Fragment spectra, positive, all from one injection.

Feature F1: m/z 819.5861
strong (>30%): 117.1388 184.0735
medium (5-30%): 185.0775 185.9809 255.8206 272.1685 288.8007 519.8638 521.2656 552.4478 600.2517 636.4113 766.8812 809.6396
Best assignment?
A weak lead: PS 37:2, C43H80NO10P, [M+NH4]+. RT = 3183 s.
Peaks: 521.2656 C23H42N2O9P+; 185.9809 C2H5NO7P+; 184.0735 C5H15NO4P+; 117.1388 C6H17N2+

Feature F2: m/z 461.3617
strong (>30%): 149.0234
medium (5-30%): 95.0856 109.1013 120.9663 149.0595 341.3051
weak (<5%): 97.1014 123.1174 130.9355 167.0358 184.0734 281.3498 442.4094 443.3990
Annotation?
Ion C29H49O4+, likely [M+H]+ of C29H48O4; structure open. RT = 3193 s.
Peaks: 341.3051 C21H41O3+; 149.0595 C9H9O2+; 149.0234 C8H5O3+; 123.1174 C9H15+; 109.1013 C8H13+; 97.1014 C7H13+; 95.0856 C7H11+
Chance of each structure for C29H48O4 [M+H]+: 1-O-decyl 2-O-undecyl benzene-1,2-dicarboxylate, CCCCCCCCCCCOC(=O)c1ccccc1C(=O)OCCCCCCCCCC 0.19; 2-henicosoxycarbonylbenzoic acid, CCCCCCCCCCCCCCCCCCCCCOC(=O)c1ccccc1C(=O)O 0.07; 1-O-decyl 2-O-(9-methyldecyl) benzene-1,2-dicarboxylate, CCCCCCCCCCOC(=O)c1ccccc1C(=O)OCCCCCCCCC(C)C 0.03; none of these 0.71

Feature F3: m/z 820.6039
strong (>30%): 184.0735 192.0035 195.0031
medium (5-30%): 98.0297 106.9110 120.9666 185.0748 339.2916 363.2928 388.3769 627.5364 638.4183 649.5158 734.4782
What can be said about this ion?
Tentative composition C44H87NO10P+. RT = 3204 s.
Peaks: 649.5158 C36H74O7P+; 627.5364 C41H71O4+; 388.3769 C23H50NO3+; 339.2916 C21H39O3+; 184.0735 C5H15NO4P+

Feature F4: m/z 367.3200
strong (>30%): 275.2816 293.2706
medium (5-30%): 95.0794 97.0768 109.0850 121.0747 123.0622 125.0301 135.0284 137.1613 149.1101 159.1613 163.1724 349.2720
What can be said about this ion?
The ion is C23H43O3+. This scan alone may not settle the call. RT = 3206 s

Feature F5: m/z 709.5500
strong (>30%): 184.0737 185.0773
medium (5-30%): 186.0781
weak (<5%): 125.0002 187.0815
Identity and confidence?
Formula candidates: C37H78N2O8P+ (92% of fragment height). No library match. RT = 3207 s

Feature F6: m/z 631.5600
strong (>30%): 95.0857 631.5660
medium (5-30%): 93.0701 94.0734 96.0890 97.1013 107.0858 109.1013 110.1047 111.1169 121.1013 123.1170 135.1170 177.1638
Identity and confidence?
Small ions: 135.1170 C10H15+, 123.1170 C9H15+, 121.1013 C9H13+, 111.1169 C8H15+, 109.1013 C8H13+, 107.0858 C8H11+, 97.1013 C7H13+, 95.0857 C7H11+, 93.0701 C7H9+. No confident formula. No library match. RT = 3208 s

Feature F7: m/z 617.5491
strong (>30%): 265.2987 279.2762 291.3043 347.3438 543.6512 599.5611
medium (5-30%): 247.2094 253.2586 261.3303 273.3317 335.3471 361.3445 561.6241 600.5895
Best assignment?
The ion is C40H73O4+. This scan alone may not settle the call. RT = 3210 s

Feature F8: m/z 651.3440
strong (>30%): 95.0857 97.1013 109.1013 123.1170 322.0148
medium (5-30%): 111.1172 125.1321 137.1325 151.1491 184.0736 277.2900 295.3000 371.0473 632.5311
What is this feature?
Small ions: 151.1491 C11H19+, 137.1325 C10H17+, 125.1321 C9H17+, 123.1170 C9H15+, 111.1172 C8H15+, 109.1013 C8H13+, 97.1013 C7H13+, 95.0857 C7H11+. No confident formula. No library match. RT = 3212 s

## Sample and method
Source: Homo sapiens
Acquired on: LTQ Orbitrap Velos
Study design: Lipidomics of primary human airway epithelial cells infected with recombinant icMERS-CoV or mock-treated, sampled over a 0 to 48 h time course. The design compares infected with time-matched mock cells to define the host lipid response.
Sample: material: primary human airway epithelial cells; extract: MPLEx chloroform/methanol, lipid phase; treatment: mock infection; time: 0 h; method: lipidomics, positive mode, LC-MS/MS, LTQ Orbitrap Velos
Project: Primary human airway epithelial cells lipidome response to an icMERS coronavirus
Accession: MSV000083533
